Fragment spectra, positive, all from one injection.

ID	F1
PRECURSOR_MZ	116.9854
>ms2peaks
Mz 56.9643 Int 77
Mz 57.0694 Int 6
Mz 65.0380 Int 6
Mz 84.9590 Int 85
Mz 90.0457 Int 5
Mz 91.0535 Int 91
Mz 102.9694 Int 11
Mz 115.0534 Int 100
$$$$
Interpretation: Probably not a sample metabolite as such: calcium adduct ion, CaC2H5O3+. Retention time: 752 s.

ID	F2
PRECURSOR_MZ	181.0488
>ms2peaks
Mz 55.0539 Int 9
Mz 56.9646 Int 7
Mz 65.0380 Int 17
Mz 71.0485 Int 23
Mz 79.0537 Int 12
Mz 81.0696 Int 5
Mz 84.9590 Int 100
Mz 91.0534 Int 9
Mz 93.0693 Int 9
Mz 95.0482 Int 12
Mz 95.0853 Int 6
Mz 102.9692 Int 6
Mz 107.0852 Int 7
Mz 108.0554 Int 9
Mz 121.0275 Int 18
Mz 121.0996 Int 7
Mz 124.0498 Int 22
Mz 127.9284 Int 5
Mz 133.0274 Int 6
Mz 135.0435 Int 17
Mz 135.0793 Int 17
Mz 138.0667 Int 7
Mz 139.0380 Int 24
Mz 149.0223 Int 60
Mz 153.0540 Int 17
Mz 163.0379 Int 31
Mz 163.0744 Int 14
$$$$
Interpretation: Ion C9H9O4+, likely [M+H]+ of C9H8O4; structure open. Retention time: 753 s.
Peak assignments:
m/z 65.0380 C5H5+ (loss of C4H4O4)
m/z 79.0537 C6H7+ (loss of C3H2O4)
m/z 81.0696 C6H9+ (loss of C3O4)
m/z 91.0534 C7H7+ (loss of C2H2O4)
m/z 93.0693 C7H9+ (loss of C2O4)
m/z 95.0482 C6H7O+ (loss of C3H2O3)
m/z 121.0275 C7H5O2+ (loss of C2H4O2)
m/z 133.0274 C8H5O2+ (loss of CH4O2)
m/z 135.0435 C8H7O2+ (loss of CH2O2)
m/z 139.0380 C7H7O3+ (loss of C2H2O)
m/z 149.0223 C8H5O3+ (loss of CH4O)
m/z 153.0540 C8H9O3+ (loss of CO)
m/z 163.0379 C9H7O3+ (loss of H2O)

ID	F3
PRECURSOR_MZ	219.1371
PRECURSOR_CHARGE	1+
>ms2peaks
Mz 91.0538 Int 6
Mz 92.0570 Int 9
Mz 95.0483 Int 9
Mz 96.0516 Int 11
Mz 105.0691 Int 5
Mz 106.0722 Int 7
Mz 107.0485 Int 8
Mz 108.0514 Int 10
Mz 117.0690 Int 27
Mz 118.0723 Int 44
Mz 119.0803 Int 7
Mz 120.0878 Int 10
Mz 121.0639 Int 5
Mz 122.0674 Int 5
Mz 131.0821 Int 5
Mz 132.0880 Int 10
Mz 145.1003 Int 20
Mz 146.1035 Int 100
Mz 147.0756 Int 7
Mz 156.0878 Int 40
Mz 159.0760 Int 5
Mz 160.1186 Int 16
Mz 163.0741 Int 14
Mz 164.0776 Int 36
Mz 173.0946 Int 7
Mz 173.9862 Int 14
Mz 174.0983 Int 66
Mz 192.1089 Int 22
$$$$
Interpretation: Composition C14H19O2+; not identified further. A better scan would help confirm this. Much of the strong signal is not assigned to this ion. Retention time: 753 s.

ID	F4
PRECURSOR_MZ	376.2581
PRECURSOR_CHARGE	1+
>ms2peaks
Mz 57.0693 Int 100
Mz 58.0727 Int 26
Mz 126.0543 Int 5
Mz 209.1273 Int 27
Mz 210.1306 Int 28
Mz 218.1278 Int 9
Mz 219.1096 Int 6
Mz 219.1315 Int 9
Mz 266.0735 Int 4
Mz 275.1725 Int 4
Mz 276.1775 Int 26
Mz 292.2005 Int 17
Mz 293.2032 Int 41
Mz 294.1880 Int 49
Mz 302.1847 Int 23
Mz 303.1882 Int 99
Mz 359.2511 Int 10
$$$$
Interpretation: [M+H]+ of C21H33N3O3; best candidate, uncertain: CC(C)(C)C(=O)Nc1cc(NC(=O)C(C)(C)C)cc(NC(=O)C(C)(C)C)c1. Retention time: 755 s.

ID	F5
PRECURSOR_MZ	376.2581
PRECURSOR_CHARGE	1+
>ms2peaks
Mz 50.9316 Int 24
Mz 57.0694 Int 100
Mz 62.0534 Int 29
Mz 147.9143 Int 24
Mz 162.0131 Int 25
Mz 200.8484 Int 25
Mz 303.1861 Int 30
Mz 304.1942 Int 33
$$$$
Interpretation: Tentative composition C21H34N3O3+. Much of the strong signal is not assigned to this ion. Retention time: 755 s.

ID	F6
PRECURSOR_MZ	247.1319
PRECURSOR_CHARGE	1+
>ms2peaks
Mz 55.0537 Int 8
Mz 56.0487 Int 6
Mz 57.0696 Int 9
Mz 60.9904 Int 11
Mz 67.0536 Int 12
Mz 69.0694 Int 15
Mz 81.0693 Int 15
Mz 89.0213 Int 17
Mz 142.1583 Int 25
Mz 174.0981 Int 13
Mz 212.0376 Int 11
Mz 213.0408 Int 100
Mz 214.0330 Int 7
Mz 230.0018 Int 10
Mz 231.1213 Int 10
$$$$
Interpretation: Composition C15H19O3+; not identified further. A better scan would help confirm this. Much of the strong signal is not assigned to this ion. Retention time: 755 s.

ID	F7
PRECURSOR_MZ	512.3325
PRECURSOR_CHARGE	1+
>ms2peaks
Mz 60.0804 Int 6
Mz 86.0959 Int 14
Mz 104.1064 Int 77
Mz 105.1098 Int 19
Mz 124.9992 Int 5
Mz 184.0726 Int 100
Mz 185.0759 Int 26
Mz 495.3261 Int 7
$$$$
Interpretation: A weak lead: LPC 16:0;O, C24H50NO8P, [M+H]+. Retention time: 755 s.
Peak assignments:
m/z 60.0804 C3H10N+
m/z 86.0959 C5H12N+
m/z 104.1064 C5H14NO+
m/z 124.9992 C2H6O4P+
m/z 184.0726 C5H15NO4P+

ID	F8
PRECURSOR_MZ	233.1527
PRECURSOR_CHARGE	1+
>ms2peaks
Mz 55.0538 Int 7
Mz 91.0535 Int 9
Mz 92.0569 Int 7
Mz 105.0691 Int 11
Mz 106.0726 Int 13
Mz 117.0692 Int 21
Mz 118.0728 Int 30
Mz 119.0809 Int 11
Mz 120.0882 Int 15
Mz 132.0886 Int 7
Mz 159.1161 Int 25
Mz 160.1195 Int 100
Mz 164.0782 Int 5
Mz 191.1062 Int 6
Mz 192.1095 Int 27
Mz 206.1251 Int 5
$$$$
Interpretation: Composition C15H21O2+; not identified further. Much of the strong signal is not assigned to this ion. Retention time: 756 s.

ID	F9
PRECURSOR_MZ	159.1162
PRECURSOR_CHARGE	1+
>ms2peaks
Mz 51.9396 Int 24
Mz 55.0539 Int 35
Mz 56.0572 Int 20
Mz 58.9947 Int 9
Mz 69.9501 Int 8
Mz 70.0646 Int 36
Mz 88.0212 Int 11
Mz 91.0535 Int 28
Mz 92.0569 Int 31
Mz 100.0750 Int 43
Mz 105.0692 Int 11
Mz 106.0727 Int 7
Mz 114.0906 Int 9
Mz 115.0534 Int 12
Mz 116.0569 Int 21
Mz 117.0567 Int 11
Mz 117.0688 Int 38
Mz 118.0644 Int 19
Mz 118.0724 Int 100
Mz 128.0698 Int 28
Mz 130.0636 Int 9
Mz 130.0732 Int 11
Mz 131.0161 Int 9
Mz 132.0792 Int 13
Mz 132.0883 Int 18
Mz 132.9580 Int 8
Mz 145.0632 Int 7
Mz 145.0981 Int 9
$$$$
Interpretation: Mass differences fit C3H6 to 117.0688, C5H8 to 91.0535. By mass alone: 117.0688 C9H9+, 115.0534 C9H7+, 105.0692 C8H9+, 91.0535 C7H7+, 55.0539 C4H7+. Commonly read as 91.0535 (benzyl or tropylium), though other structures fit. Retention time: 757 s.

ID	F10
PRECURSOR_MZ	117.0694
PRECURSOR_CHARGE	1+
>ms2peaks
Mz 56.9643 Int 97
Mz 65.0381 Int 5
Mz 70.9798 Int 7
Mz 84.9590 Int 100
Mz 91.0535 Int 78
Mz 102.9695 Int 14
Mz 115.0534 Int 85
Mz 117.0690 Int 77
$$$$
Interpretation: Composition C9H9+; not identified further. A better scan would help confirm this. Retention time: 757 s.

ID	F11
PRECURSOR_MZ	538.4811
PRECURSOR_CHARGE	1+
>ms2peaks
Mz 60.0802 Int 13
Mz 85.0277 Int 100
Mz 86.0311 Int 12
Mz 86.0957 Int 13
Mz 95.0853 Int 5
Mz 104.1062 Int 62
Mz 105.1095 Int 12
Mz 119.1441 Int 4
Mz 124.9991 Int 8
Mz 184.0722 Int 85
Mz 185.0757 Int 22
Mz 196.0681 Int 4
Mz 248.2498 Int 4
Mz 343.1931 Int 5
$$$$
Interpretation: By mass alone: 104.1062 C5H14NO+, 86.0957 C5H12N+, 85.0277 C4H5O2+, 60.0802 C3H10N+. Commonly read as 104.1062 (choline), 85.0277 (the acylcarnitine marker), though other structures fit. Retention time: 758 s.

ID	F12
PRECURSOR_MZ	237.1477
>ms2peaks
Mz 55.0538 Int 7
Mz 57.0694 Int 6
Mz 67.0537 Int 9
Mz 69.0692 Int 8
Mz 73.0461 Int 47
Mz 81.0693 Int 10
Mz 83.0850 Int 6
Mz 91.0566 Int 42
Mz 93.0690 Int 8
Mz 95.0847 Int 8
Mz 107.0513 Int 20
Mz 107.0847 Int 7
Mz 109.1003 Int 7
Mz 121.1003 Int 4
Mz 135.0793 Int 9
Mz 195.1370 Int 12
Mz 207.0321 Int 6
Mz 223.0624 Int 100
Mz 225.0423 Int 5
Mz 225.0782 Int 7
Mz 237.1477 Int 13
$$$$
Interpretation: Ion C14H21O3+, likely [M+H]+ of C14H20O3; structure open. Much of the strong signal is not assigned to this ion. Retention time: 759 s.

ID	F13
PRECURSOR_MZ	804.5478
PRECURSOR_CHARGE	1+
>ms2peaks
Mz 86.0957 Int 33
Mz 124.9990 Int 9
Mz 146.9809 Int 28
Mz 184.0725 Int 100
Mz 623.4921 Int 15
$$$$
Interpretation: Tentative composition C44H80NNaO8P+. Class: Glycerophospholipids. Retention time: 761 s.
Peak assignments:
m/z 86.0957 C5H12N+
m/z 146.9809 C2H5NaO4P+

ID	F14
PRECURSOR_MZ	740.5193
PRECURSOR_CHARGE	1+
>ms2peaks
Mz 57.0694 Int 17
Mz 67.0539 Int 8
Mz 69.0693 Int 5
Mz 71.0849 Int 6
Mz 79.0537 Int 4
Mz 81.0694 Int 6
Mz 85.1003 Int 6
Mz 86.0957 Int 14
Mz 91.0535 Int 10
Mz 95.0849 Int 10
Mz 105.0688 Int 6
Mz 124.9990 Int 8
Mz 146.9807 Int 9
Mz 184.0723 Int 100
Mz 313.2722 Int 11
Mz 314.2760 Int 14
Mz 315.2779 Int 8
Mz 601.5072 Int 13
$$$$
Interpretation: Likely the lipid PE 36:4 (C41H74NO8P, [M+H]+). Retention time: 762 s.
Peak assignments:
m/z 57.0694 C4H9+
m/z 67.0539 C5H7+
m/z 69.0693 C5H9+
m/z 71.0849 C5H11+
m/z 79.0537 C6H7+
m/z 81.0694 C6H9+
m/z 85.1003 C6H13+
m/z 86.0957 C5H12N+
m/z 91.0535 C7H7+
m/z 95.0849 C7H11+
m/z 105.0688 C8H9+
m/z 124.9990 C2H6O4P+
m/z 184.0723 C5H15NO4P+
m/z 313.2722 C19H37O3+

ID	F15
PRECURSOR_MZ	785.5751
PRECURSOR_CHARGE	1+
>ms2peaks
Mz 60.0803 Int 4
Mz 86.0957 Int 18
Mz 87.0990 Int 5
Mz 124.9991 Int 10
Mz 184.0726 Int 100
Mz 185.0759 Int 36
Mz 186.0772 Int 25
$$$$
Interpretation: Tentative composition C41H83N2NaO8P+. This ion alone may not settle the call. Retention time: 763 s.
Peak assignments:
m/z 60.0803 C3H10N+
m/z 86.0957 C5H12N+

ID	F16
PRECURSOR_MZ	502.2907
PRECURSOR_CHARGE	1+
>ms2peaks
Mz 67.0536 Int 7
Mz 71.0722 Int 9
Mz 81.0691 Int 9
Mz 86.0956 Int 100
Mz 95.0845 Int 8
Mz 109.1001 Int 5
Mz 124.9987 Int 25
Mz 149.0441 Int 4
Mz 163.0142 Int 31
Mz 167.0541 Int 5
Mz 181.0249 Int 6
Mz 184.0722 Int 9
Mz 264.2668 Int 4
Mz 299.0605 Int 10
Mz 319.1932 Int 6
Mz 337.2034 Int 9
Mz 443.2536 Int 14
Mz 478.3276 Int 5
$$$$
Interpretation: Likely the lipid LPC 15:1 (C23H46NO7P, [M+Na]+). Retention time: 763 s.
Peak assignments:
m/z 67.0536 C5H7+
m/z 81.0691 C6H9+
m/z 86.0956 C5H12N+
m/z 95.0845 C7H11+
m/z 109.1001 C8H13+
m/z 264.2668 C18H34N+
m/z 443.2536 C23H40O6P+ (loss of H6NNaO)

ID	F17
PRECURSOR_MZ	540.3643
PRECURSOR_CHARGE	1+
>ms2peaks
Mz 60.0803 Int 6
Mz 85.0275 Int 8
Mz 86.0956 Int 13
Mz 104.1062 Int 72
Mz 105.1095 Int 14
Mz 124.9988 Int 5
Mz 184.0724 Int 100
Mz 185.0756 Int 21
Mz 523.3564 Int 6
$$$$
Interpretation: Ion C26H55NO8P+, likely [M+H]+ of C26H54NO8P; structure open. Retention time: 763 s.
Peak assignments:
m/z 60.0803 C3H10N+
m/z 85.0275 C4H5O2+
m/z 86.0956 C5H12N+
m/z 104.1062 C5H14NO+
m/z 124.9988 C2H6O4P+
m/z 184.0724 C5H15NO4P+

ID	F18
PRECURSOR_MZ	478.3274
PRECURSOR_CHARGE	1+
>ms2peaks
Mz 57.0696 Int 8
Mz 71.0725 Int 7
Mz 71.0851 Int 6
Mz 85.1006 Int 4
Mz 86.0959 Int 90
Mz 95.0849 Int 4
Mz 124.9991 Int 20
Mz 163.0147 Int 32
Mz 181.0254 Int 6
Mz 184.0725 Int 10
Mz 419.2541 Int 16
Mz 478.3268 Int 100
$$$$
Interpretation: A weak lead: LPC 16:0, C24H50NO7P, [M+H-H2O]+. Retention time: 764 s.
Peak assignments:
m/z 57.0696 C4H9+
m/z 71.0851 C5H11+
m/z 85.1006 C6H13+
m/z 86.0959 C5H12N+
m/z 95.0849 C7H11+
m/z 124.9991 C2H6O4P+
m/z 163.0147 C5H8O4P+
m/z 181.0254 C5H10O5P+
m/z 184.0725 C5H15NO4P+
m/z 478.3268 C24H49NO6P+ precursor

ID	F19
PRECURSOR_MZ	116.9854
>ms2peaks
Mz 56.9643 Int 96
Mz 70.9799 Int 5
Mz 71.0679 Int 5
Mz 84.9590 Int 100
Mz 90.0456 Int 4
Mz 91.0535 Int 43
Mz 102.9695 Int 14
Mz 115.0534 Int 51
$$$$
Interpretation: Reads as inorganic or metal-containing ion. Retention time: 764 s.

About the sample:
Organism or sample type: Homo sapiens
Acquired on: Orbitrap Fusion Lumos
Preparation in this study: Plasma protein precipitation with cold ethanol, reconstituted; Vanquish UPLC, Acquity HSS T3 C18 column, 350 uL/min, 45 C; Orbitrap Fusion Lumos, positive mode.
Material: plasma (NIST RM 8231 suite)
Method: C18 HSS T3, positive mode
Extract: cold ethanol protein precipitation
Group: suite 2 material B
Project: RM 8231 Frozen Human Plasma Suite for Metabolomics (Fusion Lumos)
